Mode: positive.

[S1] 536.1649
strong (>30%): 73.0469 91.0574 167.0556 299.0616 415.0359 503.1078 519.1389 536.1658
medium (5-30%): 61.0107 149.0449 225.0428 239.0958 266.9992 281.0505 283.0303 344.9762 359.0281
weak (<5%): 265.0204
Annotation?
Losses from the precursor: NH3 to 519.1389. Eluted at 21.8 min.

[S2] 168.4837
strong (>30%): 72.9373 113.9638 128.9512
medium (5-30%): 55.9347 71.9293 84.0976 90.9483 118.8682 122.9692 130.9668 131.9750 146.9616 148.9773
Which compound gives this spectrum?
Reads as inorganic or metal-containing ion. Eluted at 24.9 min.

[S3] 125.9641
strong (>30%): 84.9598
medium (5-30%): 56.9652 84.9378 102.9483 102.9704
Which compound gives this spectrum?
Reads as inorganic or metal-containing ion. Eluted at 23.2 min.

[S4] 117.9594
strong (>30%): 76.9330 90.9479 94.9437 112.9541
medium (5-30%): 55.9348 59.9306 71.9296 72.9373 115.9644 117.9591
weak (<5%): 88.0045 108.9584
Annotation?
Reads as inorganic or metal-containing ion. Eluted at 24.8 min.

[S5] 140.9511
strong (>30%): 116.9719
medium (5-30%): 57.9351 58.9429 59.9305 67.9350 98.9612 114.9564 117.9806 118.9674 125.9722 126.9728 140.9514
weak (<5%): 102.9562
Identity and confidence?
Reads as inorganic or metal-containing ion. Eluted at 23.2 min.

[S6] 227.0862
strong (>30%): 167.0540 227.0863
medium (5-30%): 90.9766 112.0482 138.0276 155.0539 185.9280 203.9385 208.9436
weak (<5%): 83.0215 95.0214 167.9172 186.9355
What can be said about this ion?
Tentative composition C5H12N6NaO3+. Eluted at 2.6 min.

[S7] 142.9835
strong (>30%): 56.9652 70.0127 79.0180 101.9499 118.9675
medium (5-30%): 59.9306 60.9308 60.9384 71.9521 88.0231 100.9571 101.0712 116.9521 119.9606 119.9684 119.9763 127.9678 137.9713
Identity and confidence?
Reads as inorganic or metal-containing ion. Eluted at 23.2 min.

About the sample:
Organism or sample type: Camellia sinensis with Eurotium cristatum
This injection: medium: 26% initial moisture; setting: 27 C fermentation temperature; time: day 4
Study: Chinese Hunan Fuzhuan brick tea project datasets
